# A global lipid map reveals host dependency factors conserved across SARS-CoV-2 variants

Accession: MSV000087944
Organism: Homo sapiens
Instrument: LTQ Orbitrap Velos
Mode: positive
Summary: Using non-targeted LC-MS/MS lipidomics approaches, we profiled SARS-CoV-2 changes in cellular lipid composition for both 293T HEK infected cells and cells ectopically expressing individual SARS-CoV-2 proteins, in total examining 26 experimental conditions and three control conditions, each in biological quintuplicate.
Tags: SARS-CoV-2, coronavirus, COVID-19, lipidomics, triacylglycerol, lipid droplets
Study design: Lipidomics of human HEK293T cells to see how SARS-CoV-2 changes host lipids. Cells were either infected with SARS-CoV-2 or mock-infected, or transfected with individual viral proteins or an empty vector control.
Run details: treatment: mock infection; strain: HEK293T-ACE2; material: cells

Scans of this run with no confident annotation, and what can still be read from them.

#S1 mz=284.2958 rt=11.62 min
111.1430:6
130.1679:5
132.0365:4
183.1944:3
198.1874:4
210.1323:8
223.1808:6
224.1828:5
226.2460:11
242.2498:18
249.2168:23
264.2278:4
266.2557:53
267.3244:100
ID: Tentative composition C18H38NO+. Much of the strong signal is not assigned to this ion.

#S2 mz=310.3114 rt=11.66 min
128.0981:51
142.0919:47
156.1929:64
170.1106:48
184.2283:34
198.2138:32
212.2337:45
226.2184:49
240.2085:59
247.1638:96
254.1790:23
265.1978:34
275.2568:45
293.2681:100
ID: Tentative composition C20H40NO+. Much of the strong signal is not assigned to this ion.

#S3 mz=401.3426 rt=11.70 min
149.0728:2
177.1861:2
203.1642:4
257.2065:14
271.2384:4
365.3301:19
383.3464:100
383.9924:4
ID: Composition C27H45O2+; not identified further. This scan alone may not settle the call. Much of the strong signal is not assigned to this ion.

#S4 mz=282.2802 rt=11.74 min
95.0858:2 "C7H11+ (C11H25NO lost)"
97.1013:5 "C7H13+ (C11H23NO lost)"
109.1014:3 "C8H13+ (C10H23NO lost)"
111.1171:4 "C8H15+ (C10H21NO lost)"
114.0916:4 "C6H12NO+ (C12H24 lost)"
128.1078:3 "C7H14NO+ (C11H22 lost)"
135.1174:3 "C10H15+ (C8H21NO lost)"
142.1229:2 "C8H16NO+ (C10H20 lost)"
149.1334:3 "C11H17+ (C7H19NO lost)"
156.1386:2 "C9H18NO+ (C9H18 lost)"
184.1700:3 "C11H22NO+ (C7H14 lost)"
247.2429:14 "C18H31+ (H2O + NH3 lost)"
265.2536:16 "C18H33O+ (NH3 lost)"
282.2802:100 "C18H36NO+ precursor"
ID: A weak lead: FA 18:1 amide, C18H35NO, [M+H]+. Estimated probability 0.60.

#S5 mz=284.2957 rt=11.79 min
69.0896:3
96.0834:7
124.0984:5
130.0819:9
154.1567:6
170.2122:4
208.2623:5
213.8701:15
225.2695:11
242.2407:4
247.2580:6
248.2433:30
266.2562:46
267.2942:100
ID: Composition C18H38NO+; not identified further. Much of the strong signal is not assigned to this ion.

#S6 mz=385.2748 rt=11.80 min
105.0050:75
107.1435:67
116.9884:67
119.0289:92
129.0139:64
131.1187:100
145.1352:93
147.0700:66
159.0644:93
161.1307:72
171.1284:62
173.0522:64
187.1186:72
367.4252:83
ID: Composition C25H37O3+; not identified further. This scan alone may not settle the call. Much of the strong signal is not assigned to this ion.

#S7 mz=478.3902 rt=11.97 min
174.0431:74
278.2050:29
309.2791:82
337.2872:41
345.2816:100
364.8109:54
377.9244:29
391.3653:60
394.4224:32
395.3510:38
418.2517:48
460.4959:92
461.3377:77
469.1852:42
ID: Tentative composition C29H52NO4+. Much of the strong signal is not assigned to this ion.

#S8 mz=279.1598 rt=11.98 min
135.1177:52 "C10H15+ (C6H8O4 lost)"
149.0239:100 "C8H5O3+ (C8H18O lost)"
188.7923:60
ID: Ion C16H23O4+, likely [M+H]+ of C16H22O4; structure open. Class: Benzene and substituted derivatives. Estimated probability 0.77.
Structure candidates for C16H22O4 [M+H]+, most likely first: Dibutyl phthalate, CCCCOC(=O)c1ccccc1C(=O)OCCCC (0.17); Diisobutyl phthalate, CC(C)COC(=O)c1ccccc1C(=O)OCC(C)C (0.04); Octyl hydrogen phthalate, CCCCCCCCOC(=O)c1ccccc1C(=O)O (0.04); something else (0.75)

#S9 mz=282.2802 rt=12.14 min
95.0857:5 "C7H11+ (C11H25NO lost)"
97.1015:8 "C7H13+ (C11H23NO lost)"
100.0759:5 "C5H10NO+ (C13H26 lost)"
109.1016:4 "C8H13+ (C10H23NO lost)"
111.1171:7 "C8H15+ (C10H21NO lost)"
114.0917:6 "C6H12NO+ (C12H24 lost)"
121.1016:3 "C9H13+ (C9H23NO lost)"
128.1075:6 "C7H14NO+ (C11H22 lost)"
135.1172:6 "C10H15+ (C8H21NO lost)"
149.1332:6 "C11H17+ (C7H19NO lost)"
163.1487:5
247.2430:19 "C18H31+ (H2O + NH3 lost)"
265.2536:18 "C18H33O+ (NH3 lost)"
282.2803:100 "C18H36NO+ precursor"
ID: A weak lead: FA 18:1 amide, C18H35NO, [M+H]+. Estimated probability 0.61.

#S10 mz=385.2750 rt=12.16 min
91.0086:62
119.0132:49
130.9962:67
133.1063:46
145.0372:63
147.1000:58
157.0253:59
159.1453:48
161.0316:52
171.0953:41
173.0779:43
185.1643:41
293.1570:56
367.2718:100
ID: Composition C25H37O3+; not identified further. This scan alone may not settle the call. Much of the strong signal is not assigned to this ion.

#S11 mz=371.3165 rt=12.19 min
101.0600:28 "C5H9O2+"
111.0444:70 "C6H7O2+"
129.0551:100 "C6H9O3+"
147.0658:27 "C6H11O4+"
285.0102:2
ID: [M+H]+ of C22H42O4, probably Di(2-ethylhexyl) adipate, CCCCC(CC)COC(=O)CCCCC(=O)OCC(CC)CCCC. Class: Fatty Acyls. Estimated probability 0.76.
Structure candidates for C22H42O4 [M+H]+, most likely first: Di(2-ethylhexyl) adipate, CCCCC(CC)COC(=O)CCCCC(=O)OCC(CC)CCCC (0.76); Dioctyl adipate, CCCCCCCCOC(=O)CCCCC(=O)OCCCCCCCC (0.07); something else (0.17)

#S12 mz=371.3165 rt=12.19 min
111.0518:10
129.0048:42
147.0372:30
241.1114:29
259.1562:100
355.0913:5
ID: Composition C22H43O4+; not identified further. This scan alone may not settle the call. Much of the strong signal is not assigned to this ion.

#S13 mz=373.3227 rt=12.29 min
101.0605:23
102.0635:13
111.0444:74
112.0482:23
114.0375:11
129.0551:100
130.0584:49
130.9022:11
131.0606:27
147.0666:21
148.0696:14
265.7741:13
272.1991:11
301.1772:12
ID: Low-mass fragments fit 131.0606 C8H7N2+, 129.0551 C6H9O3+, 111.0444 C6H7O2+, 101.0605 C5H9O2+.

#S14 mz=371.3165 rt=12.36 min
101.0600:26 "C5H9O2+"
111.0443:66 "C6H7O2+"
129.0551:100 "C6H9O3+"
147.0657:30 "C6H11O4+"
158.9650:7
196.1133:2
ID: [M+H]+ of C22H42O4, probably Di(2-ethylhexyl) adipate, CCCCC(CC)COC(=O)CCCCC(=O)OCC(CC)CCCC. Class: Fatty Acyls. Estimated probability 0.75.
Structure candidates for C22H42O4 [M+H]+, most likely first: Di(2-ethylhexyl) adipate, CCCCC(CC)COC(=O)CCCCC(=O)OCC(CC)CCCC (0.75); Dioctyl adipate, CCCCCCCCOC(=O)CCCCC(=O)OCCCCCCCC (0.07); something else (0.18)

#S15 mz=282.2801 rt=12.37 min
95.0857:4 "C7H11+ (C11H25NO lost)"
97.1015:10 "C7H13+ (C11H23NO lost)"
100.0761:5 "C5H10NO+ (C13H26 lost)"
109.1015:4 "C8H13+ (C10H23NO lost)"
111.1171:9 "C8H15+ (C10H21NO lost)"
114.0917:7 "C6H12NO+ (C12H24 lost)"
128.1075:6 "C7H14NO+ (C11H22 lost)"
135.1174:6 "C10H15+ (C8H21NO lost)"
142.1228:4 "C8H16NO+ (C10H20 lost)"
149.1333:5 "C11H17+ (C7H19NO lost)"
156.1388:4 "C9H18NO+ (C9H18 lost)"
247.2430:22 "C18H31+ (H2O + NH3 lost)"
265.2536:19 "C18H33O+ (NH3 lost)"
282.2803:100 "C18H36NO+ precursor"
ID: A weak lead: FA 18:1 amide, C18H35NO, [M+H]+. Estimated probability 0.61.

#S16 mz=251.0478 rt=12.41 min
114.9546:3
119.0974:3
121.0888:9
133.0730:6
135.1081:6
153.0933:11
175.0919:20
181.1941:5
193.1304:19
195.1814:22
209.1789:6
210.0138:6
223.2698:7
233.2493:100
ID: Tentative composition C12H12O4P+. This scan alone may not settle the call. Much of the strong signal is not assigned to this ion.

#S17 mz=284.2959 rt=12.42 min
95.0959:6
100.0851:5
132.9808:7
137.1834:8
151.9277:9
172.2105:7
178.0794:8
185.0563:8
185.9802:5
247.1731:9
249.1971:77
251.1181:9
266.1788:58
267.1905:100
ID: Tentative composition C18H38NO+. Much of the strong signal is not assigned to this ion.

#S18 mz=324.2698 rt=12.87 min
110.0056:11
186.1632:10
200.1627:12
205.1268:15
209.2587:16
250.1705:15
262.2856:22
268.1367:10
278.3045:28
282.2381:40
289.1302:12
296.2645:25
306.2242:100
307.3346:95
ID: Tentative composition C23H34N+. This scan alone may not settle the call. Much of the strong signal is not assigned to this ion.

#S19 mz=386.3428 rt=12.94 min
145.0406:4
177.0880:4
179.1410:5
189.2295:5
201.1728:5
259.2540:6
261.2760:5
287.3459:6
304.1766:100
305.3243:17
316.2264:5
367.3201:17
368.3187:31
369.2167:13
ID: Tentative composition C26H44NO+. This scan alone may not settle the call. Much of the strong signal is not assigned to this ion.

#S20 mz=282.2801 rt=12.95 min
95.0857:5 "C7H11+ (C11H25NO lost)"
97.1014:8 "C7H13+ (C11H23NO lost)"
100.0760:4 "C5H10NO+ (C13H26 lost)"
111.1171:7 "C8H15+ (C10H21NO lost)"
114.0917:7 "C6H12NO+ (C12H24 lost)"
121.1016:4 "C9H13+ (C9H23NO lost)"
128.1074:5 "C7H14NO+ (C11H22 lost)"
135.1172:6 "C10H15+ (C8H21NO lost)"
142.1233:4 "C8H16NO+ (C10H20 lost)"
149.1331:5 "C11H17+ (C7H19NO lost)"
163.1488:4
247.2429:21 "C18H31+ (H2O + NH3 lost)"
265.2537:18 "C18H33O+ (NH3 lost)"
282.2801:100 "C18H36NO+ precursor"
ID: A weak lead: FA 18:1 amide, C18H35NO, [M+H]+. Estimated probability 0.61.

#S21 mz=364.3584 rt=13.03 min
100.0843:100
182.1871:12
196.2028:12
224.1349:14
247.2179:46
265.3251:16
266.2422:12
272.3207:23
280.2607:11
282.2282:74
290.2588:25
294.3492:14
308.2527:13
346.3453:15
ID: Tentative composition C24H46NO+. This scan alone may not settle the call. Much of the strong signal is not assigned to this ion.

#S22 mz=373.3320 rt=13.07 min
98.0497:3
114.9151:4
135.9763:3
197.9854:3
311.2957:100 "C20H39O2+ (C2H6O2 lost)"
323.1841:4
360.7309:4
364.9065:4
ID: Tentatively 2-(2-hydroxyethoxy)ethyl octadecanoate, CCCCCCCCCCCCCCCCCC(=O)OCCOCCO or a related isomer (C22H44O4, [M+H]+). Class: Fatty Acyls. Estimated probability 0.63.
Structure candidates for C22H44O4 [M+H]+, most likely first: 2-(2-hydroxyethoxy)ethyl octadecanoate, CCCCCCCCCCCCCCCCCC(=O)OCCOCCO (0.63); 2-(2-hydroxyethoxy)ethyl 16-methylheptadecanoate, CC(C)CCCCCCCCCCCCCCC(=O)OCCOCCO (0.04); 2-(2-hydroxyethoxy)ethyl 2-octyldecanoate, CCCCCCCCC(CCCCCCCC)C(=O)OCCOCCO (0.04); something else (0.29)

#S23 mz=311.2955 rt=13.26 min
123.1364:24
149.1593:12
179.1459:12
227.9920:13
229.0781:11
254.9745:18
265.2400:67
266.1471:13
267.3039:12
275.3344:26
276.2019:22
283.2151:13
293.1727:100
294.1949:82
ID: Tentative composition C20H39O2+. Much of the strong signal is not assigned to this ion.

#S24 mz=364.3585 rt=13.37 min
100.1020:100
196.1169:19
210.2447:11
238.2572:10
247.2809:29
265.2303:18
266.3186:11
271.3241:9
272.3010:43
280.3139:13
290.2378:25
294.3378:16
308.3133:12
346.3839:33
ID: Tentative composition C24H46NO+. This scan alone may not settle the call. Much of the strong signal is not assigned to this ion.

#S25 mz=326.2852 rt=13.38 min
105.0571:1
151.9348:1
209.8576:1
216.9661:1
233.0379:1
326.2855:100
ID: Tentative composition C23H36N+. This scan alone may not settle the call.

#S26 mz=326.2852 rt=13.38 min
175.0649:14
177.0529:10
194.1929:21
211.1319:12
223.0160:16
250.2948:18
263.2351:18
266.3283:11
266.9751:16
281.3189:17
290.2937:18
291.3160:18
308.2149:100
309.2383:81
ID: Tentative composition C23H36N+. This scan alone may not settle the call. Much of the strong signal is not assigned to this ion.

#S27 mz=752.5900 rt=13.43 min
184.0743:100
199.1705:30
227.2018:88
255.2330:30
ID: Tentative formulas, best first: C40H82NO11+ (81% of fragment height). Assuming C40H82NO11+: fragment formulas: 255.2330 C16H31O2+, 227.2018 C14H27O2+, 199.1705 C12H23O2+.

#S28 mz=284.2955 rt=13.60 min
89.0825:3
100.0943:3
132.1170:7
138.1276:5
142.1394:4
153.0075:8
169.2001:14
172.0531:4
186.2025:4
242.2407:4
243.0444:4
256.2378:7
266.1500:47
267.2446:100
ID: Tentative composition C18H38NO+. Much of the strong signal is not assigned to this ion.

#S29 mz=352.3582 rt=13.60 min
96.1333:1
103.9230:1
122.1494:1
149.8356:1
171.1206:1
173.1183:1
186.8692:1
199.9674:1
258.8442:1
270.2803:22 "C17H36NO+ (C6H10 lost)"
333.1550:1
335.1631:1
352.3586:100 "C23H46NO+ precursor"
ID: Composition C23H46NO+; not identified further. This scan alone may not settle the call. Estimated probability 0.96.
Structure candidates for C23H45NO [M+H]+, most likely first: N-cyclohexylheptadecanamide, CCCCCCCCCCCCCCCCC(=O)NC1CCCCC1 (0.11); something else (0.89)
